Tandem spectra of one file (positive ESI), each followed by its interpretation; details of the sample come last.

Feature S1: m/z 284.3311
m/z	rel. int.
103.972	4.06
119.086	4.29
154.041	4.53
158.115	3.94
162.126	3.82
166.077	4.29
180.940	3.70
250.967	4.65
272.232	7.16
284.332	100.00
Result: No confident match or formula. RT = 22.8 min Collision energy 15.

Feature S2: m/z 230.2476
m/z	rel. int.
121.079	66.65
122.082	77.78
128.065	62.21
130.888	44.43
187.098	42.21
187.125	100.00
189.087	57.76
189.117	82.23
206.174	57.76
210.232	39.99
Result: Ion formula probably C14H32NO+. Some main peaks are unassigned, so the spectrum may be mixed. RT = 22.9 min Collision energy 15.

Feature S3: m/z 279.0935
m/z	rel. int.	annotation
128.059	2.94
154.077	2.28
171.037	8.31
172.045	2.34
173.052	14.60
183.036	4.56
201.047	100.00	C12H10OP+ (C6H6 lost)
202.051	11.78
263.214	2.43
279.097	34.72	C18H16OP+ precursor
Result: [M+H]+ of C18H15OP, probably Triphenylphosphine oxide, O=P(c1ccccc1)(c1ccccc1)c1ccccc1. Likely class: Benzene and substituted derivatives. (p = 0.71). RT = 22.0 min Collision energy 15.
Candidates for C18H15OP [M+H]+, with the chance of each: Triphenylphosphine oxide, O=P(c1ccccc1)(c1ccccc1)c1ccccc1: 0.71; none of these: 0.29

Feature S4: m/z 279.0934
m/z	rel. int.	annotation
128.065	2.71
154.078	4.09
170.027	2.20
171.038	2.53
173.053	9.44
183.035	6.90
201.046	100.00	C12H10OP+ (C6H6 lost)
202.049	4.82
203.051	2.56
279.093	36.45	C18H16OP+ precursor
Result: [M+H]+ of C18H15OP; best candidate, uncertain: Triphenylphosphine oxide, O=P(c1ccccc1)(c1ccccc1)c1ccccc1. Likely class: Benzene and substituted derivatives. This scan alone may not settle the call. (p = 0.70). RT = 22.8 min Collision energy 15.
Candidates for C18H15OP [M+H]+, with the chance of each: Triphenylphosphine oxide, O=P(c1ccccc1)(c1ccccc1)c1ccccc1: 0.70; none of these: 0.30

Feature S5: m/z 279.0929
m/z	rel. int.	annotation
133.021	4.74
141.071	3.35
153.069	3.27
171.035	5.44
173.050	16.69
183.035	7.71
201.047	100.00	C12H10OP+ (C6H6 lost)
202.051	17.25
203.049	2.64
279.093	38.38	C18H16OP+ precursor
Result: [M+H]+ of C18H15OP; best candidate, uncertain: Triphenylphosphine oxide, O=P(c1ccccc1)(c1ccccc1)c1ccccc1. Likely class: Benzene and substituted derivatives. This scan alone may not settle the call. (p = 0.69). RT = 23.3 min Collision energy 15.
Candidates for C18H15OP [M+H]+, with the chance of each: Triphenylphosphine oxide, O=P(c1ccccc1)(c1ccccc1)c1ccccc1: 0.69; none of these: 0.31

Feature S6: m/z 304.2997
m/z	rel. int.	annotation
131.171	5.18
136.110	3.20
212.238	100.00	C14H30N+ (C7H8 lost)
213.240	24.51
213.247	6.39
250.968	4.19
267.126	2.98
290.174	4.68
298.023	3.58
304.300	93.46	C21H38N+ precursor
Result: Tentatively Benzododecinium, CCCCCCCCCCCC[N+](C)(C)Cc1ccccc1 or a related isomer (C21H38N, [M]+). Likely class: Benzene and substituted derivatives. This scan alone may not settle the call. (p = 0.54). RT = 21.0 min Collision energy 15.
Candidates for C21H38N [M]+, with the chance of each: Benzododecinium, CCCCCCCCCCCC[N+](C)(C)Cc1ccccc1: 0.54; none of these: 0.46

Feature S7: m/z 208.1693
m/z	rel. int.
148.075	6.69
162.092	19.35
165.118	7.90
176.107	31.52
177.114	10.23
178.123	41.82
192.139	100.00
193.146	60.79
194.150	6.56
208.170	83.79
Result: Formula candidates: C13H22NO+ 0.67. Top candidate: [M+H]+ of C13H21NO. If C13H22NO+: fragments: 192.139 C12H18NO+, 178.123 C11H16NO+. RT = 22.7 min Collision energy 15.

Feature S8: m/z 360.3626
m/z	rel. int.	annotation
119.085	14.95	C9H11+
193.087	2.91
221.196	3.30
237.081	2.99
268.301	61.52	C18H38N+ (C7H8 lost)
269.302	6.40
269.308	5.40
270.305	3.83
347.313	3.45
360.363	100.00	C25H46N+ precursor
Result: Tentatively Cetalkonium, CCCCCCCCCCCCCCCC[N+](C)(C)Cc1ccccc1 or a related isomer (C25H46N, [M]+). Likely class: Benzene and substituted derivatives. (p = 0.56). RT = 21.1 min Collision energy 15.
Candidates for C25H46N [M]+, with the chance of each: Cetalkonium, CCCCCCCCCCCCCCCC[N+](C)(C)Cc1ccccc1: 0.56; benzyl-diethyl-tetradecylazanium, CCCCCCCCCCCCCC[N+](CC)(CC)Cc1ccccc1: 0.03; none of these: 0.41

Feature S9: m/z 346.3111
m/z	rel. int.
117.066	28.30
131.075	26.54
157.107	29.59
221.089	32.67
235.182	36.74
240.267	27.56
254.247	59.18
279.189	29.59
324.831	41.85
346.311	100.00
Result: Ion formula probably C23H40NO+. This scan alone may not settle the call. Some main peaks are unassigned, so the spectrum may be mixed. The spectrum may be mixed. RT = 21.7 min Collision energy 15.

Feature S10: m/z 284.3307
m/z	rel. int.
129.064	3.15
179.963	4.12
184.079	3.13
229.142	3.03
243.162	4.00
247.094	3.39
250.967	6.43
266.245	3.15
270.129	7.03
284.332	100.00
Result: Ion formula probably C19H42N+. RT = 23.4 min Collision energy 15.

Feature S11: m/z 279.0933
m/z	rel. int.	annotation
122.999	3.31
128.062	6.30
154.077	3.17
171.036	2.82
173.048	3.92
173.054	5.28
183.036	6.20
201.047	100.00	C12H10OP+ (C6H6 lost)
202.051	13.61
279.093	35.60	C18H16OP+ precursor
Result: [M+H]+ of C18H15OP; best candidate, uncertain: Triphenylphosphine oxide, O=P(c1ccccc1)(c1ccccc1)c1ccccc1. Likely class: Benzene and substituted derivatives. This scan alone may not settle the call. (p = 0.69). RT = 20.9 min Collision energy 15.
Candidates for C18H15OP [M+H]+, with the chance of each: Triphenylphosphine oxide, O=P(c1ccccc1)(c1ccccc1)c1ccccc1: 0.69; none of these: 0.31

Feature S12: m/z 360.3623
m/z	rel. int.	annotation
117.858	36.33
119.085	4.79	C9H11+
218.101	2.19
246.908	2.19
267.336	2.33
268.300	72.07	C18H38N+ (C7H8 lost)
269.302	22.55
270.137	2.46
327.963	2.19
360.362	100.00	C25H46N+ precursor
Result: Tentatively Cetalkonium, CCCCCCCCCCCCCCCC[N+](C)(C)Cc1ccccc1 or a related isomer (C25H46N, [M]+). Likely class: Benzene and substituted derivatives. (p = 0.56). RT = 22.5 min Collision energy 15.
Candidates for C25H46N [M]+, with the chance of each: Cetalkonium, CCCCCCCCCCCCCCCC[N+](C)(C)Cc1ccccc1: 0.56; none of these: 0.44

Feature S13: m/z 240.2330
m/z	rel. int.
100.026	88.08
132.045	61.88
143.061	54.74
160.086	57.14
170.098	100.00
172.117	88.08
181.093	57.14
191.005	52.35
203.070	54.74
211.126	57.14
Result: Ion formula probably C15H30NO+. This scan alone may not settle the call. Some main peaks are unassigned, so the spectrum may be mixed. The spectrum may be mixed. RT = 21.3 min Collision energy 15.

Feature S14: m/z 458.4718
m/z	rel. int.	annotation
107.053	5.52
212.236	36.65
212.242	15.73
345.826	6.02
366.410	85.50	C25H52N+ (C7H8 lost)
367.410	13.26
367.419	11.71
422.719	7.53
430.090	7.19
458.472	100.00	C32H60N+ precursor
Result: C32H60N+; most likely C32H60N as [M]+. No structure assigned. Likely class: Benzene and substituted derivatives. (p = 0.74). RT = 22.9 min Collision energy 15.
Candidates for C32H60N [M]+, with the chance of each: benzyl-didodecyl-methylazanium, CCCCCCCCCCCC[N+](C)(CCCCCCCCCCCC)Cc1ccccc1: 0.49; benzyl-propyl-di(undecyl)azanium, CCCCCCCCCCC[N+](CCC)(CCCCCCCCCCC)Cc1ccccc1: 0.05; none of these: 0.46

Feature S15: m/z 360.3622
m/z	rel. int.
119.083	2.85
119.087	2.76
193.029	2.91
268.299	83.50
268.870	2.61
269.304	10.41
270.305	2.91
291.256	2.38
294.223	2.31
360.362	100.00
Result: Composition C25H46N+; not identified further. This scan alone may not settle the call. RT = 23.6 min Collision energy 15.

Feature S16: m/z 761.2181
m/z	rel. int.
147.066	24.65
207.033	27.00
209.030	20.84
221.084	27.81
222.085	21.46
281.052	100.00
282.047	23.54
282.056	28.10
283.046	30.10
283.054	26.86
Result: Likely siloxane background ion. (p = 0.95) The spectrum may be mixed. RT = 22.6 min Collision energy 15.

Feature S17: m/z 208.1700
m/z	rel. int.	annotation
162.091	17.22
165.116	5.58
176.107	11.44
177.115	17.55
178.121	20.95
178.126	15.22
192.139	100.00	C12H18NO+ (CH4 lost)
193.146	39.21	C12H19NO+•
194.150	6.49
208.170	88.04	C13H22NO+ precursor
Result: Ion formula probably C13H22NO+. (p = 0.57). RT = 22.5 min Collision energy 15.
Candidates for C13H21NO [M+H]+, with the chance of each: CC(C)(C)c1ccc(O)c(C(C)(C)C)n1 (in silico): 0.13; none of these: 0.87

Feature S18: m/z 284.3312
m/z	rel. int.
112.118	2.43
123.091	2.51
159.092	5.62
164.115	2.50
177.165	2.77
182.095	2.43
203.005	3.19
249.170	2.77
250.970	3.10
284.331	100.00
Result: Ion formula probably C19H42N+. This scan alone may not settle the call. RT = 22.0 min Collision energy 15.

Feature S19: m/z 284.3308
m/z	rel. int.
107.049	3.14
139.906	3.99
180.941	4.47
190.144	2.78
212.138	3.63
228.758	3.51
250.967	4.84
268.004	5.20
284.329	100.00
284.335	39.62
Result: Ion formula probably C19H42N+. RT = 22.3 min Collision energy 15.

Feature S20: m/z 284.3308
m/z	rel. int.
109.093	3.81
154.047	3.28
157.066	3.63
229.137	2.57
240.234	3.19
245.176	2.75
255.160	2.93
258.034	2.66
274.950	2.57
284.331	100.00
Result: Ion formula probably C19H42N+. RT = 20.6 min Collision energy 15.

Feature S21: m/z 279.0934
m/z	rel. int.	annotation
128.061	2.12
129.071	3.38
171.036	10.54
173.053	23.22
183.033	3.34
201.047	100.00	C12H10OP+ (C6H6 lost)
202.048	17.33
262.177	4.23
265.018	3.09
279.093	28.91	C18H16OP+ precursor
Result: [M+H]+ of C18H15OP; best candidate, uncertain: Triphenylphosphine oxide, O=P(c1ccccc1)(c1ccccc1)c1ccccc1. Likely class: Benzene and substituted derivatives. This scan alone may not settle the call. (p = 0.54). RT = 21.7 min Collision energy 15.
Candidates for C18H15OP [M+H]+, with the chance of each: Triphenylphosphine oxide, O=P(c1ccccc1)(c1ccccc1)c1ccccc1: 0.54; none of these: 0.46

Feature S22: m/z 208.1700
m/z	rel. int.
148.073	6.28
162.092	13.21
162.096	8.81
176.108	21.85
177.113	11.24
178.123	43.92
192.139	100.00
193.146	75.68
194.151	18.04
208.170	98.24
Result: Formula candidates: C13H22NO+ 0.43. RT = 21.1 min Collision energy 15.

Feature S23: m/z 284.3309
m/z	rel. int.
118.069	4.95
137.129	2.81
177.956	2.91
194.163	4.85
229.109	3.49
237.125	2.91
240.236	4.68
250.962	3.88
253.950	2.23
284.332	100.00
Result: Ion formula probably C19H42N+. RT = 21.2 min Collision energy 15.

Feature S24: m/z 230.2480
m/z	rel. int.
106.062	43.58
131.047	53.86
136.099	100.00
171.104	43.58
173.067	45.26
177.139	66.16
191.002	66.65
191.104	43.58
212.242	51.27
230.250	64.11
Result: Ion formula probably C14H32NO+. This scan alone may not settle the call. Some main peaks are unassigned, so the spectrum may be mixed. RT = 21.1 min Collision energy 15.

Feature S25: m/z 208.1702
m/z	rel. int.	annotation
163.100	10.54
165.116	10.75	C10H15NO+•
166.122	7.24
176.107	26.81
177.115	15.23
178.123	40.60	C11H16NO+ (C2H6 lost)
192.138	88.13	C12H18NO+ (CH4 lost)
193.146	86.52	C12H19NO+•
194.148	8.65
208.170	100.00	C13H22NO+ precursor
Result: Ion formula probably C13H22NO+. (p = 0.57). RT = 23.5 min Collision energy 15.
Candidates for C13H21NO [M+H]+, with the chance of each: CC(C)(C)c1ccc(O)c(C(C)(C)C)n1 (in silico): 0.13; none of these: 0.87

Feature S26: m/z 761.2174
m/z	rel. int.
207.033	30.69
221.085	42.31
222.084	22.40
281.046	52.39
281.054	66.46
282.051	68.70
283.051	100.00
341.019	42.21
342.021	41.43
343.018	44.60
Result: Likely siloxane background ion. This scan alone may not settle the call. (p = 0.93) The spectrum may be mixed. RT = 21.2 min Collision energy 15.

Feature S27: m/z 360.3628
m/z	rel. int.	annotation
241.180	3.75
268.300	97.85	C18H38N+ (C7H8 lost)
268.334	4.30
269.303	36.69
270.303	6.64
298.721	2.93
318.201	2.56
336.288	2.65
342.023	4.12
360.363	100.00	C25H46N+ precursor
Result: Tentatively Cetalkonium, CCCCCCCCCCCCCCCC[N+](C)(C)Cc1ccccc1 or a related isomer (C25H46N, [M]+). Likely class: Benzene and substituted derivatives. (p = 0.56). RT = 21.7 min Collision energy 15.
Candidates for C25H46N [M]+, with the chance of each: Cetalkonium, CCCCCCCCCCCCCCCC[N+](C)(C)Cc1ccccc1: 0.56; none of these: 0.44

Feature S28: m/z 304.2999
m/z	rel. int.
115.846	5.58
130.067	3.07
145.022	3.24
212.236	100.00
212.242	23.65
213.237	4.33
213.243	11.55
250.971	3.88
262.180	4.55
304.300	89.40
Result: Ion formula probably C21H38N+. RT = 21.6 min Collision energy 15.

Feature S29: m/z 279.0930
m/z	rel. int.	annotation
123.001	5.97
171.036	10.10
173.052	16.88
183.036	4.46
201.046	100.00	C12H10OP+ (C6H6 lost)
202.047	10.42
202.054	3.49
248.989	3.81
262.180	3.57
279.094	50.54	C18H16OP+ precursor
Result: [M+H]+ of C18H15OP; best candidate, uncertain: Triphenylphosphine oxide, O=P(c1ccccc1)(c1ccccc1)c1ccccc1. Likely class: Benzene and substituted derivatives. This scan alone may not settle the call. (p = 0.69). RT = 23.1 min Collision energy 15.
Candidates for C18H15OP [M+H]+, with the chance of each: Triphenylphosphine oxide, O=P(c1ccccc1)(c1ccccc1)c1ccccc1: 0.69; none of these: 0.31

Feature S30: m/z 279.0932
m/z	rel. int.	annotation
128.063	5.83
154.080	4.64
171.037	12.15
173.053	12.57
183.036	7.58
201.046	100.00	C12H10OP+ (C6H6 lost)
202.051	12.31
222.020	3.73
248.983	4.58
279.094	48.34	C18H16OP+ precursor
Result: [M+H]+ of C18H15OP; best candidate, uncertain: Triphenylphosphine oxide, O=P(c1ccccc1)(c1ccccc1)c1ccccc1. Likely class: Benzene and substituted derivatives. This scan alone may not settle the call. (p = 0.62). RT = 22.2 min Collision energy 15.
Candidates for C18H15OP [M+H]+, with the chance of each: Triphenylphosphine oxide, O=P(c1ccccc1)(c1ccccc1)c1ccccc1: 0.62; none of these: 0.38

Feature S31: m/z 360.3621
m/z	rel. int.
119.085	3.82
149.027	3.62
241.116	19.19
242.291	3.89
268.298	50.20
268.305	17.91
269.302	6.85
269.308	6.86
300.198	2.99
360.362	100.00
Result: Composition C25H46N+; not identified further. RT = 22.2 min Collision energy 15.

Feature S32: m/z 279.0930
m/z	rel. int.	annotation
153.072	3.42
154.077	4.30
171.036	9.25
173.051	15.30
173.058	3.30
201.046	100.00	C12H10OP+ (C6H6 lost)
202.049	15.77
202.054	5.19
248.989	6.18
279.094	38.62	C18H16OP+ precursor
Result: [M+H]+ of C18H15OP; best candidate, uncertain: Triphenylphosphine oxide, O=P(c1ccccc1)(c1ccccc1)c1ccccc1. Likely class: Benzene and substituted derivatives. This scan alone may not settle the call. (p = 0.70). RT = 21.1 min Collision energy 15.
Candidates for C18H15OP [M+H]+, with the chance of each: Triphenylphosphine oxide, O=P(c1ccccc1)(c1ccccc1)c1ccccc1: 0.70; none of these: 0.30

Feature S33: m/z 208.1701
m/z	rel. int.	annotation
148.076	5.43
162.089	7.37
165.115	8.28
176.108	23.65
177.114	17.55
178.122	49.37	C11H16NO+ (C2H6 lost)
192.138	100.00	C12H18NO+ (CH4 lost)
193.147	69.43	C12H19NO+•
194.155	4.74	C12H20NO+ (CH2 lost)
208.170	88.82	C13H22NO+ precursor
Result: Ion formula probably C13H22NO+. (p = 0.57). RT = 22.2 min Collision energy 15.
Candidates for C13H21NO [M+H]+, with the chance of each: CC(C)(C)c1ccc(O)c(C(C)(C)C)n1 (in silico): 0.13; none of these: 0.87

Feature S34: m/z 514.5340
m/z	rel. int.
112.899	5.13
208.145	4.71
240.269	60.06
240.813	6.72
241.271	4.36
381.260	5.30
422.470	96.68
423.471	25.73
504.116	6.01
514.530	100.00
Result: Ion formula probably C36H68N+. This scan alone may not settle the call. RT = 22.8 min Collision energy 15.

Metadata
Acquired on: Waters SYNAPT G2-S
